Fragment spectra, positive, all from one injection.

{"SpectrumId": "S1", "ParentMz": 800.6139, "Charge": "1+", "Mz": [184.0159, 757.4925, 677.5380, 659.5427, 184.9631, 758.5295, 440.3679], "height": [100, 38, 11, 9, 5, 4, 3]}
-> Ion formula probably C45H87NO8P+. This scan alone may not settle the call. Observed at 21.9 min.

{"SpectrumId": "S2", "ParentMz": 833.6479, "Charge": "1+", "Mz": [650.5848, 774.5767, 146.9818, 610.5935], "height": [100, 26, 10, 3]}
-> Likely the lipid SM 42:3;O2 (C47H91N2O6P, [M+Na]+). Observed at 22.2 min.

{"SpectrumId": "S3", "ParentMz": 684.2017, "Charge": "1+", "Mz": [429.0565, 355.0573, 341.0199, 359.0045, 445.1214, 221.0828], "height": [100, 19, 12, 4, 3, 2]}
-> Reads as siloxane background ion. This scan alone may not settle the call. Observed at 21.7 min.

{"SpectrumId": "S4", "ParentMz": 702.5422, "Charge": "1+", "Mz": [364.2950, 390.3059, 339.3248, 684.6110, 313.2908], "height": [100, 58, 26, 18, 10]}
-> Ion formula probably C39H77NO7P+. This scan alone may not settle the call. Observed at 21.8 min.

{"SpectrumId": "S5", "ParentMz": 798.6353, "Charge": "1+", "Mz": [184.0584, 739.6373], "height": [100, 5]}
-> Ion formula probably C46H89NO7P+. This scan alone may not settle the call. Observed at 22.4 min.

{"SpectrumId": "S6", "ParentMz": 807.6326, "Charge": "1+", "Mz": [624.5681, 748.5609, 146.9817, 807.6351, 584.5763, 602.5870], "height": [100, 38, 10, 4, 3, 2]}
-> Tentatively the lipid SM 40:2;O2 (C45H89N2O6P, [M+Na]+). Observed at 22.3 min.

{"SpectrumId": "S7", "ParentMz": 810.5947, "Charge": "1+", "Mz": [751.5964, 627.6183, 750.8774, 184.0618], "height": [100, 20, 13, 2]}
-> Ion formula probably C46H85NO8P+. This scan alone may not settle the call. Observed at 22.1 min.

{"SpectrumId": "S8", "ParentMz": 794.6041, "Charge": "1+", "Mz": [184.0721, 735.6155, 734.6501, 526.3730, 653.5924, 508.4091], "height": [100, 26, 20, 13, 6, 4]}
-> Ion formula probably C46H85NO7P+. Likely class: Glycerophospholipids. Observed at 21.7 min.

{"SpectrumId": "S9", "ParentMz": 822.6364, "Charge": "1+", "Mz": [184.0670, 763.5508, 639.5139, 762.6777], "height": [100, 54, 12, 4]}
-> Ion formula probably C48H89NO7P+. Some main peaks are unassigned, so the spectrum may be mixed. Observed at 21.8 min.

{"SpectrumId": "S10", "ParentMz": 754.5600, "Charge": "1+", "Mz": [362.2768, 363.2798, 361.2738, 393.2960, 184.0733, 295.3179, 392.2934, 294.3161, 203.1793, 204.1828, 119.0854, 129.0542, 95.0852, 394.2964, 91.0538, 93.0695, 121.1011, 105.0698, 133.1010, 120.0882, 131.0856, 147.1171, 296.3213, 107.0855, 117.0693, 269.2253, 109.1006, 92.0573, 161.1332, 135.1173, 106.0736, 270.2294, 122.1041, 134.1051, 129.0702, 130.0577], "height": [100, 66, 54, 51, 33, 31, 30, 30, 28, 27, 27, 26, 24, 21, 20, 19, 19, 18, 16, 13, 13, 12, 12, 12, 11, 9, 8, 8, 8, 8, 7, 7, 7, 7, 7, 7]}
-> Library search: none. Formula: undetermined. Fragments with one fitting formula: 121.1011 C9H13+, 119.0854 C9H11+, 95.0852 C7H11+, 93.0695 C7H9+, 91.0538 C7H7+. Observed at 21.9 min.

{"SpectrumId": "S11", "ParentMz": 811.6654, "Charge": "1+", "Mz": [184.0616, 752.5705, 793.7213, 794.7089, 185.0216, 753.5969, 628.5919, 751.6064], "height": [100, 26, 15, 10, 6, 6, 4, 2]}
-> Ion formula probably C47H92N2O6P+. This scan alone may not settle the call. Observed at 22.2 min.

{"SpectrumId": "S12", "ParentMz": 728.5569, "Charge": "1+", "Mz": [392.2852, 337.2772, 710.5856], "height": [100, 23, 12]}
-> Ion formula C41H79NO7P+; adduct and structure open. Observed at 22.2 min.

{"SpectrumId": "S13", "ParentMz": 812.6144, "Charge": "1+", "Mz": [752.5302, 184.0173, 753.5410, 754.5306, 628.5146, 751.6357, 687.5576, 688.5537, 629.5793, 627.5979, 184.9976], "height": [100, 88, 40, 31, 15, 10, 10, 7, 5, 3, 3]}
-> Ion formula C46H87NO8P+; adduct and structure open. This scan alone may not settle the call. Observed at 22.0 min.

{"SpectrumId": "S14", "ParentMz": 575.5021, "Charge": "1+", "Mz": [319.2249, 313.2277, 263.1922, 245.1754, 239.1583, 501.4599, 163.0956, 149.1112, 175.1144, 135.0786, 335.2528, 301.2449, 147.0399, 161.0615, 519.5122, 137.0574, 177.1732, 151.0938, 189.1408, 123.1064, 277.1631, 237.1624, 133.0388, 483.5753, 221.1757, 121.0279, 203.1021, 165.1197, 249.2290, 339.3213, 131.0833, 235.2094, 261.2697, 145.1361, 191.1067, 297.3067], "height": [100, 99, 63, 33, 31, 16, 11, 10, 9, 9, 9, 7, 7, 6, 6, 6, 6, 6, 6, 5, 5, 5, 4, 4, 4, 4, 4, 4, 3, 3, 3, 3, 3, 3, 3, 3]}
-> Ion formula probably C37H67O4+. This scan alone may not settle the call. Some main peaks are unassigned, so the spectrum may be mixed. Observed at 22.4 min.

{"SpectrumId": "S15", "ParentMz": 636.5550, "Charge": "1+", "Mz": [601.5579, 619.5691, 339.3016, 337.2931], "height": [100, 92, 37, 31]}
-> Reads as inorganic or metal-containing ion. Observed at 22.5 min.

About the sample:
Source: Homo sapiens
MS platform: LTQ Velos ETD
Sample metadata: material: blood plasma; method: LC-MS/MS lipidomics positive mode; clinical group: undiagnosed disease network participant (proband or relative)
Study: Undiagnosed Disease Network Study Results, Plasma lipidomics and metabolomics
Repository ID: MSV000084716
